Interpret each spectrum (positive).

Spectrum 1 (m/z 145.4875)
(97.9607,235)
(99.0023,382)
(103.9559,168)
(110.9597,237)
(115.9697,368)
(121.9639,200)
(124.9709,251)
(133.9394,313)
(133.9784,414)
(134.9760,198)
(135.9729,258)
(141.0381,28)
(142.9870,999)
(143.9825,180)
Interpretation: Reads as inorganic or metal-containing ion. This scan alone may not settle the call. Estimated probability 0.68. Retention time: 153 s.

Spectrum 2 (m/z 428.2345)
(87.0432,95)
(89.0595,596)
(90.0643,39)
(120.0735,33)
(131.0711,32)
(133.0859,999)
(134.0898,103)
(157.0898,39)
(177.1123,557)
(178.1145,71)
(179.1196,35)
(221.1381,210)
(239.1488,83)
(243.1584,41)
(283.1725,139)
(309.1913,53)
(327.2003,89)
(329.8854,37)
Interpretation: Unassigned. Retention time: 198 s.

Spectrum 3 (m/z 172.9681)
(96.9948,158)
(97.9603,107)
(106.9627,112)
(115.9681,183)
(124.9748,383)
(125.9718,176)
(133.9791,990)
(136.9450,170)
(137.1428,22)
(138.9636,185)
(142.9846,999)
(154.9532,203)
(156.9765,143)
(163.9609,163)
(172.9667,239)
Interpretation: Reads as inorganic or metal-containing ion. Estimated probability 0.80. Retention time: 139 s.

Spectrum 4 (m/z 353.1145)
(239.0884,63)
(243.8728,58)
(245.9059,51)
(252.0920,66)
(254.8729,127)
(263.0847,198) C16H11N2O2+
(272.8779,63)
(281.1007,56)
(290.8998,49)
(306.9073,60)
(307.1076,999) C18H15N2O3+
(308.9128,144)
(309.9024,64)
(332.8995,45)
(333.9011,46)
(340.4108,74)
(350.8839,45)
(351.2123,87)
Interpretation: Best ion formula, uncertain: C19H17N2O5+. This scan alone may not settle the call. Estimated probability 0.73. Retention time: 91 s.

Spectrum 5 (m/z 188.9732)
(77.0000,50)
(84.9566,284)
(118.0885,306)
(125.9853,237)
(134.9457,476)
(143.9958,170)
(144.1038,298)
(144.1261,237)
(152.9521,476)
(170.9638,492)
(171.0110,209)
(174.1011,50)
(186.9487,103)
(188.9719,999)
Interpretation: Reads as inorganic or metal-containing ion. This scan alone may not settle the call. Estimated probability 0.78. Retention time: 120 s.

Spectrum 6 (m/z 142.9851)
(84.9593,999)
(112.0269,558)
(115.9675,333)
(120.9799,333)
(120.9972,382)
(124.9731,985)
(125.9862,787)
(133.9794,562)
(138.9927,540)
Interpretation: Reads as inorganic or metal-containing ion. Estimated probability 0.80. Retention time: 153 s.

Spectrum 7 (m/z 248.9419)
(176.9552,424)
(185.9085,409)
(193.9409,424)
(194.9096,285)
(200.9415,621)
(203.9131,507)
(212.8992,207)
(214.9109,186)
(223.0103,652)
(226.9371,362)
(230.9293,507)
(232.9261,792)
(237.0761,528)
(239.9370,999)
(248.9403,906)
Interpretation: Neutral losses: H2O to 230.9293, 3 H2O to 194.9096. Retention time: 105 s.

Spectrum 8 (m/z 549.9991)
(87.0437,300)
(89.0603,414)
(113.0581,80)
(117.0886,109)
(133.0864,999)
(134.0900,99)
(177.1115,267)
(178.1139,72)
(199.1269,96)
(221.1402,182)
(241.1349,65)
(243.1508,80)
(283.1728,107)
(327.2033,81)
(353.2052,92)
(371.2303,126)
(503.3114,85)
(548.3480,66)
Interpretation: No annotation. Retention time: 233 s.

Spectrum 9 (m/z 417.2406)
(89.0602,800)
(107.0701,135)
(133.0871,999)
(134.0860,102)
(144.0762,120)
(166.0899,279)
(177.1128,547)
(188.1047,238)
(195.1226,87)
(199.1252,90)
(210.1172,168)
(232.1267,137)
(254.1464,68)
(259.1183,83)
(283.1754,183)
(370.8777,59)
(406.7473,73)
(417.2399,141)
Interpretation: Unassigned. Retention time: 195 s.

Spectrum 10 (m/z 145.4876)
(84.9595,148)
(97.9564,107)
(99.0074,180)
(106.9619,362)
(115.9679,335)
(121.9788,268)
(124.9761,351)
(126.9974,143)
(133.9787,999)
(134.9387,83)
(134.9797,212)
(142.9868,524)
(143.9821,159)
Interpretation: Reads as inorganic or metal-containing ion. Estimated probability 0.80. Retention time: 204 s.

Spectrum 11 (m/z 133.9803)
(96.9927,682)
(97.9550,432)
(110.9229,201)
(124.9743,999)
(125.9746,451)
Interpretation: Reads as inorganic or metal-containing ion. This scan alone may not settle the call. Estimated probability 0.74. Retention time: 146 s.

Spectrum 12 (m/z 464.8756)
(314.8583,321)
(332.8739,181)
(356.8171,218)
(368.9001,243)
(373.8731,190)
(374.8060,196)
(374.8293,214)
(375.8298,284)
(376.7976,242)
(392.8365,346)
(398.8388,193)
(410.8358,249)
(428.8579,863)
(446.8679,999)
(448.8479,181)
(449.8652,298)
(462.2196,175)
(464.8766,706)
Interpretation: Neutral losses: H2O to 446.8679, 2 H2O to 428.8579. Retention time: 160 s.

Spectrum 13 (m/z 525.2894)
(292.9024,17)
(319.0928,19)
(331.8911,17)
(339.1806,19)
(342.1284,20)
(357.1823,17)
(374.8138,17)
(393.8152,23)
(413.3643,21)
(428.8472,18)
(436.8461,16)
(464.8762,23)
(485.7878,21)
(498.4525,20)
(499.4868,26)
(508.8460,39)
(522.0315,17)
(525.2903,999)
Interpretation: Best ion formula, uncertain: C22H46NaO12+. Another ion of the same compound would help confirm this. Retention time: 169 s.

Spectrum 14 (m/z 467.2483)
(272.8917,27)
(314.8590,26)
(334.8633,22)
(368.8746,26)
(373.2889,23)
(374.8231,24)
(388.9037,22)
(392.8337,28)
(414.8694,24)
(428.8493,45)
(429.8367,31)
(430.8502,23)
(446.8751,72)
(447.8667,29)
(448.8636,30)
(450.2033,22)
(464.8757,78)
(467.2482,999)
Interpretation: Best ion formula, uncertain: C19H40NaO11+. Another ion of the same compound would help confirm this. Retention time: 151 s.

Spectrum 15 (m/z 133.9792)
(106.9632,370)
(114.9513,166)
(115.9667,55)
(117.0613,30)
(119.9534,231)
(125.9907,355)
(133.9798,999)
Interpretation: Reads as inorganic or metal-containing ion. This scan alone may not settle the call. Estimated probability 0.73. Retention time: 179 s.

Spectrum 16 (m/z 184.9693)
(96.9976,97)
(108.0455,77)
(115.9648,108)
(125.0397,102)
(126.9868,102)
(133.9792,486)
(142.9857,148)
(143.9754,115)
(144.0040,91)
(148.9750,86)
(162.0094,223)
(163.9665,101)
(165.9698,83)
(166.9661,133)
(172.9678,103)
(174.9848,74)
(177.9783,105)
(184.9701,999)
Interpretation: Reads as inorganic or metal-containing ion. This scan alone may not settle the call. Estimated probability 0.78. Retention time: 100 s.

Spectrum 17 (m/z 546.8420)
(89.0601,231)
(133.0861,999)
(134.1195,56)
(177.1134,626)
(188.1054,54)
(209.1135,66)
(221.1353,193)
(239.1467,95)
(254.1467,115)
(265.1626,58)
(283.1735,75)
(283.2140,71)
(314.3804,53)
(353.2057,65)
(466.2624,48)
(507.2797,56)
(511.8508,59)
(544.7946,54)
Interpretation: Unassigned. Retention time: 212 s.

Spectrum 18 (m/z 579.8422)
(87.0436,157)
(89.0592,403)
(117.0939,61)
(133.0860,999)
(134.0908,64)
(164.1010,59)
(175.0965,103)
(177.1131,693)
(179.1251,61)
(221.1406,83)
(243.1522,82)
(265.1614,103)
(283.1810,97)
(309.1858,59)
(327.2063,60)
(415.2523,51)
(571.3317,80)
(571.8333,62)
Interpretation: No annotation. Retention time: 215 s.

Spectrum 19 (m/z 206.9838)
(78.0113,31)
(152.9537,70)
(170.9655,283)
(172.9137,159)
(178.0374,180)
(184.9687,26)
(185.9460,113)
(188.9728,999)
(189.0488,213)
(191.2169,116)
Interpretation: Best ion formula, uncertain: C2H9O7P2+. This scan alone may not settle the call. Retention time: 90 s.

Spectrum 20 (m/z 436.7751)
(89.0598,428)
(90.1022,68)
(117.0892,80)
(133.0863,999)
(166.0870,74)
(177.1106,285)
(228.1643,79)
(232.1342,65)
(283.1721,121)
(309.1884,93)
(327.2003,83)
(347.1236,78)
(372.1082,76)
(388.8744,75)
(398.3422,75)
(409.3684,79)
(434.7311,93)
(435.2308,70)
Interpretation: No annotation. Retention time: 199 s.

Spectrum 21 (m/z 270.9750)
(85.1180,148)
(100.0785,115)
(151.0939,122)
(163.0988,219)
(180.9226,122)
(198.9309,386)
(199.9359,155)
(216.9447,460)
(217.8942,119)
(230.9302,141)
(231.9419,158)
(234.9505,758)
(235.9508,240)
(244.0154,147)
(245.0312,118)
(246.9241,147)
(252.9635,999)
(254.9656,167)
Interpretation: Neutral losses: H2O to 252.9635, 3 H2O to 216.9447. Retention time: 103 s.

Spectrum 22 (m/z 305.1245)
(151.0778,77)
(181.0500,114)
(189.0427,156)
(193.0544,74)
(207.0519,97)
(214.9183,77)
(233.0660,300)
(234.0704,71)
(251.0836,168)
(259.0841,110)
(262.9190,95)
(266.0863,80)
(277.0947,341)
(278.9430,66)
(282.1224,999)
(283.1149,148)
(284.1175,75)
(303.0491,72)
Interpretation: Neutral losses: C2H4 to 277.0947, C2H6O to 259.0841. Retention time: 167 s.

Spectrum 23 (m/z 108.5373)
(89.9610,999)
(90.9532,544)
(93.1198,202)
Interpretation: Reads as inorganic or metal-containing ion. This scan alone may not settle the call. Estimated probability 0.77. Retention time: 183 s.

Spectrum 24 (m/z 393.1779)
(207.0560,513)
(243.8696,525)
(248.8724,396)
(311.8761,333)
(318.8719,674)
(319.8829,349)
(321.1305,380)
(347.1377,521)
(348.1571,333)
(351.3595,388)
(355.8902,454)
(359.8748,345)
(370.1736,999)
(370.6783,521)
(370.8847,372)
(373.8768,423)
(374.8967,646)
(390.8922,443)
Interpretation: Neutral losses: CH3NO to 348.1571, C2H6O to 347.1377. Retention time: 187 s.

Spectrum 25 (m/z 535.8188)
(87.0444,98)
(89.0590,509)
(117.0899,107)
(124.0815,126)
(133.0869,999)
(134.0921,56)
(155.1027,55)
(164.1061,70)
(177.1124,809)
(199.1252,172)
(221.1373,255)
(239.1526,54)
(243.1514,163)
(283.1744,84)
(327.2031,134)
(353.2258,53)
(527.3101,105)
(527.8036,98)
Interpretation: No annotation. Retention time: 210 s.

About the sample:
Organism: Homo sapiens
Instrument: maXis
Preparation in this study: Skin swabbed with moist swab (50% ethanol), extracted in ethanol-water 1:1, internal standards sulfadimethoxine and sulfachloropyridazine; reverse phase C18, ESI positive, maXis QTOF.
Sample metadata: method: C18 reverse phase, ESI positive, maXis; material: facial skin swab; extract: ethanol-water 1:1; clinical group: healthy
Project: Shiseido skin samples
Accession: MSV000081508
